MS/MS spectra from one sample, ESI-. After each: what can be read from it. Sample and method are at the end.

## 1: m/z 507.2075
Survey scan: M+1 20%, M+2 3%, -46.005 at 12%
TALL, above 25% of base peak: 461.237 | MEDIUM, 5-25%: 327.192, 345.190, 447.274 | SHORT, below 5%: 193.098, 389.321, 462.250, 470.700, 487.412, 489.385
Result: Tentative composition C22H35O13-. This ion alone may not settle the call. Much of the strong signal is not assigned to this ion. Retention 41.0 min. CE 35.

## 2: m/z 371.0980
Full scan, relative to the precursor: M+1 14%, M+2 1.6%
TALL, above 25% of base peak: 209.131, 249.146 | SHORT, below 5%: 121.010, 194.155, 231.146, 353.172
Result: Ranked ion formulas (unconfirmed): C12H25N2O5P2S- 0.16. Retention 41.1 min. CE 35.

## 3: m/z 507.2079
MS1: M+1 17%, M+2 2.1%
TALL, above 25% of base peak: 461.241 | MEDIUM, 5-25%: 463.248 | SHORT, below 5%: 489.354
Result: Tentative composition C22H35O13-. This scan alone may not settle the call. Much of the strong signal is not assigned to this ion. Retention 41.4 min. CE 35.

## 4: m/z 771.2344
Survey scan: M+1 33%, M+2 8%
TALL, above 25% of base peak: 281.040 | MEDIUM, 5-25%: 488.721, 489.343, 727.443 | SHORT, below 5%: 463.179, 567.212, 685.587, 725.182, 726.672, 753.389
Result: Tentative composition C34H43O20-. Retention 41.5 min. CE 35.

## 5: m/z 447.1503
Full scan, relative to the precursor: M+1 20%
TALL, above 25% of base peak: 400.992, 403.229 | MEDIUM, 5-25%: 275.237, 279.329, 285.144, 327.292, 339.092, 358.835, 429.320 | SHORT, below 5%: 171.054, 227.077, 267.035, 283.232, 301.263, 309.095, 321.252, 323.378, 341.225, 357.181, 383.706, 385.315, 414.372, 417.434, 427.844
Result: Tentative composition C19H27O12-. Much of the strong signal is not assigned to this ion. Retention 41.7 min. CE 35.

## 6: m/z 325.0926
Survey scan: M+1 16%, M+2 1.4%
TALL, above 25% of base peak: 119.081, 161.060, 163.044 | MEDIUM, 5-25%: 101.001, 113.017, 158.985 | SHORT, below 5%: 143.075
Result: Tentative composition C15H17O8-. Much of the strong signal is not assigned to this ion. Retention 41.8 min. CE 35.

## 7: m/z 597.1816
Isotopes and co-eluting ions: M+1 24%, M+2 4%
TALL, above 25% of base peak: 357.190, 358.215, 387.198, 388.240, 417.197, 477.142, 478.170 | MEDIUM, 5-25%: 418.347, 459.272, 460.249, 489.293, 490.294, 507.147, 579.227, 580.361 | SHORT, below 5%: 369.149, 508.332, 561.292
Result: Tentatively Phloretin + C-Hex, C-Hex, O=C(CCc1ccc(O)cc1)c1c(O)c(C2OC(CO)C(O)C(O)C2O)c(O)c(C2OC(CO)C(O)C(O)C2O)c1O (C27H34O15, [M-H]-). Retention 41.9 min. CE 35.

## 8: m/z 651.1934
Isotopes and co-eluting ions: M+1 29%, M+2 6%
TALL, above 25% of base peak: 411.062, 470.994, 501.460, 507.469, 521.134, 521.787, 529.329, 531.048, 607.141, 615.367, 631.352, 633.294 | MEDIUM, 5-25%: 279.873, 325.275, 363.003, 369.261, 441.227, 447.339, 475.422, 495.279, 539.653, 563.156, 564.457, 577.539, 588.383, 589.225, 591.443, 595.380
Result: Tentative composition C30H35O16-. Much of the strong signal is not assigned to this ion. Retention 41.9 min. CE 35.

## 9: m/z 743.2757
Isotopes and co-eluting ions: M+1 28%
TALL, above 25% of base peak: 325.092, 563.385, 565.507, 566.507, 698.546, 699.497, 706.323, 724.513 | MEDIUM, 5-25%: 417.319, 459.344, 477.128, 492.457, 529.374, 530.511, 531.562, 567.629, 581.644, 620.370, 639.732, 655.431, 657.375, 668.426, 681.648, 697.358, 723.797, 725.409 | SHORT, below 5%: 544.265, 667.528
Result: Tentative composition C34H47O18-. Much of the strong signal is not assigned to this ion. Retention 41.9 min. CE 35.

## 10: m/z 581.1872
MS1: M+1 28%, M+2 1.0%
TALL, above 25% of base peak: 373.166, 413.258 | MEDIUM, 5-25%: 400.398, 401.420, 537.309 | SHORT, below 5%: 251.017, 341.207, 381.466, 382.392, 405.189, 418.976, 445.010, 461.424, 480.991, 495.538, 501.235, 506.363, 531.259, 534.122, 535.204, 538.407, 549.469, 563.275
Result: Tentative composition C27H33O14-. This scan alone may not settle the call. Retention 42.0 min. CE 35.
Annotated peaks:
m/z 373.166 C21H25O6-

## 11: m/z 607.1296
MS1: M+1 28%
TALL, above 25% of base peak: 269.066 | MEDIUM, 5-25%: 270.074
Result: Tentative composition C27H27O16-. Retention 42.1 min. CE 35.
Annotated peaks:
m/z 270.074 C12H14O7-•
m/z 269.066 C12H13O7-

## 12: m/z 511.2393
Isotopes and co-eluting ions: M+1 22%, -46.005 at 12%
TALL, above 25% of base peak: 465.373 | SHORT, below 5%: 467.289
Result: Tentative composition C22H39O13-. This scan alone may not settle the call. Much of the strong signal is not assigned to this ion. Retention 42.2 min. CE 35.

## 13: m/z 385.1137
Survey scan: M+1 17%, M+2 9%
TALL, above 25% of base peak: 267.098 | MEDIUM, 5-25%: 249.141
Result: Tentative composition C17H21O10-. This scan alone may not settle the call. Much of the strong signal is not assigned to this ion. Retention 42.5 min. CE 35.

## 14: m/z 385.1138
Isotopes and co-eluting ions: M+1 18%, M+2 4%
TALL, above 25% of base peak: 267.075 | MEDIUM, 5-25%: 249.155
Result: Tentative composition C17H21O10-. This scan alone may not settle the call. Much of the strong signal is not assigned to this ion. Retention 42.5 min. CE 35.

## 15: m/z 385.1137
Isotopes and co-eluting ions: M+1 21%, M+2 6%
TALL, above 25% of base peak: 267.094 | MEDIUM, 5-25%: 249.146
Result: Tentative composition C17H21O10-. This scan alone may not settle the call. Much of the strong signal is not assigned to this ion. Retention 42.6 min. CE 35.

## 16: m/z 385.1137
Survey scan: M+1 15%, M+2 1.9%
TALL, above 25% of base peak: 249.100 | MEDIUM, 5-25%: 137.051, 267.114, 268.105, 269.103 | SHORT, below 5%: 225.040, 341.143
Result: Tentative composition C17H21O10-. This scan alone may not settle the call. Retention 42.7 min. CE 35.

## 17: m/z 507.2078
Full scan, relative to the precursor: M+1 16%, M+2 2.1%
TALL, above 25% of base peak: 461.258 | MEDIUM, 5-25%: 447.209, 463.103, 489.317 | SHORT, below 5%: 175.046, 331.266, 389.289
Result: Tentative composition C22H35O13-. This scan alone may not settle the call. Much of the strong signal is not assigned to this ion. Retention 42.8 min. CE 35.

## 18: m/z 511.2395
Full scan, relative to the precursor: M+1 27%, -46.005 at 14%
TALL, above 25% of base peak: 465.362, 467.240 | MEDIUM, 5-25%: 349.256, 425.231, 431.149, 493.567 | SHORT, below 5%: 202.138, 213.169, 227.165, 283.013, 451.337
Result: Composition C22H39O13-; not identified further. This scan alone may not settle the call. Much of the strong signal is not assigned to this ion. Retention 43.1 min. CE 35.

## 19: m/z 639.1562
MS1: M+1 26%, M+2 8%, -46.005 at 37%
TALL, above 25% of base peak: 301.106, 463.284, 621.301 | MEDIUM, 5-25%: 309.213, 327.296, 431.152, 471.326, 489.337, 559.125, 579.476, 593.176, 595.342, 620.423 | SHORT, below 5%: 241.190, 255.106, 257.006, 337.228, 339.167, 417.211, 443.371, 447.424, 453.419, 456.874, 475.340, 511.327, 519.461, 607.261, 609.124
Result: Tentative composition C28H31O17-. Much of the strong signal is not assigned to this ion. Retention 43.2 min. CE 35.

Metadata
Listed for the study as a whole: Petroselinum crispum, blank sample
Acquired on: LTQ-FT (Thermo Fisher Scientific)
Run details: treatment: cultivation shelf grown, 15N labeled; cultivar: Paramount; tissue: root
Study: LC-MS analysis of parsley
Accession: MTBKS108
